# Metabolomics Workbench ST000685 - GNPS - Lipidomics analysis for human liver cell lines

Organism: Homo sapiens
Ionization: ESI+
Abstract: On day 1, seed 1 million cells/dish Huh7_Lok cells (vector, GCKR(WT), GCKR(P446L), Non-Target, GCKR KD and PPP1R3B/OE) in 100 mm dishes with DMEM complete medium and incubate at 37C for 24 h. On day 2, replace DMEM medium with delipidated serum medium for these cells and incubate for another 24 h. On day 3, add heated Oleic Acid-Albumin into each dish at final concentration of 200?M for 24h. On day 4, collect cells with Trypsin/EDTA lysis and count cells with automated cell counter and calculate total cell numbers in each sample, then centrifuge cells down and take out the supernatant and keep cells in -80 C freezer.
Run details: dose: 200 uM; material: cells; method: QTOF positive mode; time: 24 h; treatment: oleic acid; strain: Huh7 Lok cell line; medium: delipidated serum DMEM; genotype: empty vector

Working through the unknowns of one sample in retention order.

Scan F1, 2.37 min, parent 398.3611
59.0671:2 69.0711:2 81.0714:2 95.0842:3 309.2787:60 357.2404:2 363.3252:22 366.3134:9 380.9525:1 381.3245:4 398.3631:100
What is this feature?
Ion formula probably C24H48NO3+. This scan alone may not settle the call. Confidence 0.79.
Peak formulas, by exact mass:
398.3631 precursor
363.3252 C24H43O2+
309.2787 C20H37O2+
95.0842 C7H11+
Possible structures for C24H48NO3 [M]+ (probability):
CCCCCCCCC=CCCCCCCCC(=O)OCC[N+](C)(C)CCO, p=8%
not listed, p=92%

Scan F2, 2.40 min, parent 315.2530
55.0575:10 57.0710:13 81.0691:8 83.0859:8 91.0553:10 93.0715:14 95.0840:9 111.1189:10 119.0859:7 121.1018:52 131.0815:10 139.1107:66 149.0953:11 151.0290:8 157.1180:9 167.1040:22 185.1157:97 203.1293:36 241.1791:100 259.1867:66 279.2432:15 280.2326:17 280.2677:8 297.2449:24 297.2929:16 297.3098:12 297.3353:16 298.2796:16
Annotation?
Tentatively Dibutyl sebacate, CCCCOC(=O)CCCCCCCCC(=O)OCCCC or a related isomer (C18H34O4, [M+H]+). Likely class: Fatty Acyls. This scan alone may not settle the call. Confidence 0.54.
Peak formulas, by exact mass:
241.1791 C14H25O3+
203.1293 C10H19O4+
185.1157 C10H17O3+
149.0953 C10H13O+
139.1107 C9H15O+
121.1018 C9H13+
119.0859 C9H11+
91.0553 C7H7+
83.0859 C6H11+
81.0691 C6H9+
57.0710 C4H9+
Possible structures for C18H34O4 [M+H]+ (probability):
Dibutyl sebacate, CCCCOC(=O)CCCCCCCCC(=O)OCCCC, p=30%
10-octoxy-10-oxodecanoic acid, CCCCCCCCOC(=O)CCCCCCCCC(=O)O, p=3%
not listed, p=67%

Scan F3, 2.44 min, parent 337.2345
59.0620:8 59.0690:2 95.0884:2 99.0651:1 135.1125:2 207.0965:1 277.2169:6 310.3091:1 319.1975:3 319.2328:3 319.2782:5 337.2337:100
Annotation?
Composition C18H34NaO4+; not identified further. This ion alone may not settle the call.

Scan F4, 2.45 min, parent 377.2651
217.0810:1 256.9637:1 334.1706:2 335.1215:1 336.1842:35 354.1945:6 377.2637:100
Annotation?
Composition C21H38NaO4+; not identified further. This ion alone may not settle the call.

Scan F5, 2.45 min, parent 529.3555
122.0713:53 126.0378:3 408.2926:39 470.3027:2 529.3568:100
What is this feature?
Ion C30H49N4O2S+, likely [M]+ of C30H49N4O2S; structure open. Likely class: Diazines. Confidence 0.88.
Peak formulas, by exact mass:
529.3568 precursor
126.0378 C6H8NS+
122.0713 C6H8N3+
Possible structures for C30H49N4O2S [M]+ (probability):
CCCCCCCCC=CCCCCCCCC(=O)OCCc1sc[n+](Cc2cnc(C)nc2N)c1C (in silico), p=14%
not listed, p=86%

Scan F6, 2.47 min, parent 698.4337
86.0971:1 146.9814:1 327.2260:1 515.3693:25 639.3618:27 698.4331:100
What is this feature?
Ion C35H66NNaO9P+, likely [M+Na]+ of C35H66NO9P; structure open. Likely class: Glycerophospholipids. Confidence 0.83.
Peak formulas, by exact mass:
698.4331 precursor
639.3618 C32H57NaO9P+

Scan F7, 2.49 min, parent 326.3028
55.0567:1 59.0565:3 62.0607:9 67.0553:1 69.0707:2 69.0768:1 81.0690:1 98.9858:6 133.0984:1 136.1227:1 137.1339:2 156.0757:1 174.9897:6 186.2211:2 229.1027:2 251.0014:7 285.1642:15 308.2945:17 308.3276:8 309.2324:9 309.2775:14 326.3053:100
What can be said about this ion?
Ion formula probably C20H40NO2+. This scan alone may not settle the call.

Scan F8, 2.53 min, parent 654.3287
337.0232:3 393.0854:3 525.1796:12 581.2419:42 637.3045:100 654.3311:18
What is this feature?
Ion formula probably C33H54NO8P2+. Confidence 0.51.
Peak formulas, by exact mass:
654.3311 precursor
637.3045 C33H51O8P2+
581.2419 C29H43O8P2+
525.1796 C25H35O8P2+
Possible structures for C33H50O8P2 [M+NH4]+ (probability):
CC(C)(C)c1ccc(OP2(=O)OCC3(CO2)COP(=O)(Oc2ccc(C(C)(C)C)cc2C(C)(C)C)OC3)c(C(C)(C)C)c1, p=38%
not listed, p=62%

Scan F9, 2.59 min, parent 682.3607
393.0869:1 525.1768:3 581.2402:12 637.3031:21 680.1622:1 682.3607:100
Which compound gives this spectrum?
Mass differences fit C2H7N to 637.3031. Formula candidates: C31H56NO15+, score 0.12; C38H52NO10+, score 0.08. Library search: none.

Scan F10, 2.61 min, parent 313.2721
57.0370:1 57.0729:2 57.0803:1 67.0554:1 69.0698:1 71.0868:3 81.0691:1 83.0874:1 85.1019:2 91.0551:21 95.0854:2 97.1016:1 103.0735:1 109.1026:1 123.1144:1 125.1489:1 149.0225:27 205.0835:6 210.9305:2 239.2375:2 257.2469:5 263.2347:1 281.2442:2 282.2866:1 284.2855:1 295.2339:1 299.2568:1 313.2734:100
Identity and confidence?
Composition C19H37O3+; not identified further.

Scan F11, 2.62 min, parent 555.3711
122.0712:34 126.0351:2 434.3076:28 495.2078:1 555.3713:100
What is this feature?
Ion formula probably C32H51N4O2S+. Likely class: Diazines. Confidence 0.68.
Peak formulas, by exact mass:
555.3713 precursor
122.0712 C6H8N3+
Possible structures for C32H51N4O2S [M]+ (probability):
CCCCCC=CCC=CCCCCCCCCCC(=O)OCCc1sc[n+](Cc2cnc(C)nc2N)c1C (in silico), p=11%
CCCCCC=CCC=CCCCCCCCCCC(=O)Nc1nc(C)ncc1C[n+]1csc(CCO)c1C (in silico), p=4%
not listed, p=85%

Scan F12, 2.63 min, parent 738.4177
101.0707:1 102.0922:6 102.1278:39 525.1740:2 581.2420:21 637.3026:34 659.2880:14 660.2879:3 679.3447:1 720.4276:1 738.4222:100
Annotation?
Low-mass fragments fit 102.1278 C6H16N+, 102.0922 C5H12NO+. Formula: undetermined. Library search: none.

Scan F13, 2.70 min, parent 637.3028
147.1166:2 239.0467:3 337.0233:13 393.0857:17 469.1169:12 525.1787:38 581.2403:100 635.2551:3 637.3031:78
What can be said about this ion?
Ion formula probably C33H51O8P2+. This ion alone may not settle the call. Confidence 0.72.
Peak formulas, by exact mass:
637.3031 precursor
581.2403 C29H43O8P2+
525.1787 C25H35O8P2+
469.1169 C21H27O8P2+
393.0857 C15H23O8P2+

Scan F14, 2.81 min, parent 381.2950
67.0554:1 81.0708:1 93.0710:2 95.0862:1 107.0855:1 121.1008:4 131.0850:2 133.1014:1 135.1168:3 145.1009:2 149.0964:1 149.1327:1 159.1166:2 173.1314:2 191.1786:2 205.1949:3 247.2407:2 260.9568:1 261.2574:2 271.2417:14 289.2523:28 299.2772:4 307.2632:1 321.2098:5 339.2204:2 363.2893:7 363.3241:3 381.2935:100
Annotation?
Low-mass fragments fit 159.1166 C12H15+, 149.1327 C11H17+, 145.1009 C11H13+, 135.1168 C10H15+, 133.1014 C10H13+, 121.1008 C9H13+, 93.0710 C7H9+. Formula: undetermined. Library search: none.

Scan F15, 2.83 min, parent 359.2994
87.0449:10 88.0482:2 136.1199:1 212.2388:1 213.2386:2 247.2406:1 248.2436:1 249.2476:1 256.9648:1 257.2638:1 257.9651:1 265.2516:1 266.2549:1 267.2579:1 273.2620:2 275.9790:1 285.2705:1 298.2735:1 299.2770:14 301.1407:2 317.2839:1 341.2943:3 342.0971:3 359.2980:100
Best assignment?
Mass differences fit C2H4O2 to 299.2770. Low-mass fragments fit 87.0449 C4H7O2+. Formula: undetermined. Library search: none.

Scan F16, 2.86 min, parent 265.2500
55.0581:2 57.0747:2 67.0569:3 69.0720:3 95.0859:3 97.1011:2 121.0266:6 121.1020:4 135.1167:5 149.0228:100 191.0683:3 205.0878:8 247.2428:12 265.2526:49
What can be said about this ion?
Composition C18H33O+; not identified further. May be an in-source fragment. Much of the strong signal is not assigned to this ion.

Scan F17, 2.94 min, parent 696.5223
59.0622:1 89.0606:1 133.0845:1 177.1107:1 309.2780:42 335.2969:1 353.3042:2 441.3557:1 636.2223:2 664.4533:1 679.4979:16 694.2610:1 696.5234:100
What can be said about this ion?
Tentatively CCCCCCCCC=CCCCCCCCC(=O)OCCOCCOCCOCCOCCOCCOCCOCCOCCO or a related isomer (C36H70O11, [M+NH4]+). Likely class: Fatty Acyls. Confidence 0.59.
Peak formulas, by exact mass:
696.5234 precursor
679.4979 C36H71O11+
353.3042 C22H41O3+
309.2780 C20H37O2+
Possible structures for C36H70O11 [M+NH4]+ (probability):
CCCCCCCCC=CCCCCCCCC(=O)OCCOCCOCCOCCOCCOCCOCCOCCOCCO, p=59%
not listed, p=41%

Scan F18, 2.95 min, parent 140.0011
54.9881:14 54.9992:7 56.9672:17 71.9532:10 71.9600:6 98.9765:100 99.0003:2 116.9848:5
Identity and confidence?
Reads as inorganic or metal-containing ion. Confidence 0.80.

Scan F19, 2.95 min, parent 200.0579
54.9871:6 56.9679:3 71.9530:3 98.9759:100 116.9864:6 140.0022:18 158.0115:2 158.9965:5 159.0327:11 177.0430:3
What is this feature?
Likely calcium adduct ion: CaC7H14NO3+. Confidence 0.58.
